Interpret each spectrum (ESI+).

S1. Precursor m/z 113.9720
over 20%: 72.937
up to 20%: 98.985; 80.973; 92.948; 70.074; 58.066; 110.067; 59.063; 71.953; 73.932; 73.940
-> Likely inorganic or metal-containing ion. (p = 0.80). Observed at 20 s.

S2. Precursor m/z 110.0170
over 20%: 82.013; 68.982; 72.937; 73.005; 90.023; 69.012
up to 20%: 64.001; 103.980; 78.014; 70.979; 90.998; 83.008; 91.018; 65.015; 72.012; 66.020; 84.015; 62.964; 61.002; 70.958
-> Likely inorganic or metal-containing ion. A better scan would help confirm this. (p = 0.78). Observed at 22 s.

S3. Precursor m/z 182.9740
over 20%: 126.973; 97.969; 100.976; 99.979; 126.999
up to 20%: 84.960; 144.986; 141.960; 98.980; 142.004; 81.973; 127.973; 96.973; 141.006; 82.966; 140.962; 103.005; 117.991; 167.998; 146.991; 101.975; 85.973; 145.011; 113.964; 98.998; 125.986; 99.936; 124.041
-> Likely inorganic or metal-containing ion. (p = 0.80). Observed at 23 s.

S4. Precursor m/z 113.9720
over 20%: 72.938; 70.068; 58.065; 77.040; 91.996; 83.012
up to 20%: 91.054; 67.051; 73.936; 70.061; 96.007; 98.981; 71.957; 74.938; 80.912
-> Likely inorganic or metal-containing ion. A better scan would help confirm this. (p = 0.78). Observed at 86 s.

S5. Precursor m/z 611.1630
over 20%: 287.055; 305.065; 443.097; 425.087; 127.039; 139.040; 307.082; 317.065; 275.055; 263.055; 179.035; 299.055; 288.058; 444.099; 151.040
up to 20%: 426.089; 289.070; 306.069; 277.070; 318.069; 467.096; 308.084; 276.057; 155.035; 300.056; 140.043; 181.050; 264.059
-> Tentative composition C27H31O16+. A better scan would help confirm this. (p = 0.88). Observed at 98 s.
Fragment ions: m/z 127.039 C6H7O3+ | m/z 139.040 C7H7O3+ | m/z 151.040 C8H7O3+ | m/z 155.035 C7H7O4+ | m/z 179.035 C9H7O4+ | m/z 181.050 C9H9O4+ | m/z 263.055 C13H11O6+ | m/z 275.055 C14H11O6+ | m/z 277.070 C14H13O6+ | m/z 287.055 C15H11O6+ | m/z 289.070 C15H13O6+ | m/z 299.055 C16H11O6+ | m/z 305.065 C15H13O7+ | m/z 307.082 C15H15O7+ | m/z 317.065 C16H13O7+ | m/z 443.097 C22H19O10+ | m/z 467.096 C24H19O10+

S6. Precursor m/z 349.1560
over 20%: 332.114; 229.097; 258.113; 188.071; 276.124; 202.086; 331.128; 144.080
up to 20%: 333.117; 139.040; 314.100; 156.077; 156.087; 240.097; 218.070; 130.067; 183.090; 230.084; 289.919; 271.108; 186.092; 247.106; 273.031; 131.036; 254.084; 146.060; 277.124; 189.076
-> Likely calcium adduct ion: CaC18H26N2ONa+. (p = 0.51). Observed at 99 s.

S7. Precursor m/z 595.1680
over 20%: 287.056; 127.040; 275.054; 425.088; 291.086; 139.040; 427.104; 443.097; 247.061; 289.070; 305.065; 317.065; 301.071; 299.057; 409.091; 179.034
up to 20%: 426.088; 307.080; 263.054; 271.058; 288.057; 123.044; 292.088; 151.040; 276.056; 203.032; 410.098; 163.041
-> [M]+ of C27H31O15; a weak lead is Cyanidin-3-O-rutinoside, CC1OC(OCC2OC(Oc3cc4c(O)cc(O)cc4[o+]c3-c3ccc(O)c(O)c3)C(O)C(O)C2O)C(O)C(O)C1O or something close to it. (p = 0.52). Observed at 105 s.
Fragment ions: m/z 123.044 C7H7O2+ | m/z 127.040 C6H7O3+ | m/z 139.040 C7H7O3+ | m/z 151.040 C8H7O3+ | m/z 179.034 C9H7O4+ | m/z 203.032 C11H7O4+ | m/z 247.061 C13H11O5+ | m/z 263.054 C13H11O6+ | m/z 271.058 C15H11O5+ | m/z 275.054 C14H11O6+ | m/z 287.056 C15H11O6+ | m/z 289.070 C15H13O6+ | m/z 291.086 C15H15O6+ | m/z 299.057 C16H11O6+ | m/z 301.071 C16H13O6+ | m/z 305.065 C15H13O7+ | m/z 307.080 C15H15O7+ | m/z 317.065 C16H13O7+ | m/z 425.088 C15H21O14+ | m/z 443.097 C22H19O10+
Candidates, with the chance of each: Cyanidin-3-O-rutinoside, CC1OC(OCC2OC(Oc3cc4c(O)cc(O)cc4[o+]c3-c3ccc(O)c(O)c3)C(O)C(O)C2O)C(O)C(O)C1O as [M]+, p=32% | CC1OC(OC2C(Oc3c(-c4ccc(O)c(O)c4)oc4cccc(O)c4c3=O)OC(CO)C(O)C2O)C(O)C(O)C1O as [M+H]+, p=4% | CC1OC(Oc2cc(O)cc3oc(-c4ccc(O)cc4)c(OC4OC(CO)C(O)C(O)C4O)c(=O)c23)C(O)C(O)C1O as [M+H]+, p=4% | CC1OC(OC2C(CO)OC(Oc3cc4c(O)cc(O)cc4[o+]c3-c3ccc(O)c(O)c3)C(O)C2O)C(O)C(O)C1O as [M]+, p=3% | none of these, p=57%

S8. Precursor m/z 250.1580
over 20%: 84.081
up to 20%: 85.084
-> Tentative composition C18H20N+. (p = 0.57). Observed at 108 s.
Fragment ions: m/z 84.081 C5H10N+

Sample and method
Organism or sample type: Camellia sinensis
Study design: Interlaboratory comparison of untargeted mass spectrometry data on green tea samples. Tea samples were each analysed in triplicate to assess sources of variability between labs and instruments.
Material: green tea
Data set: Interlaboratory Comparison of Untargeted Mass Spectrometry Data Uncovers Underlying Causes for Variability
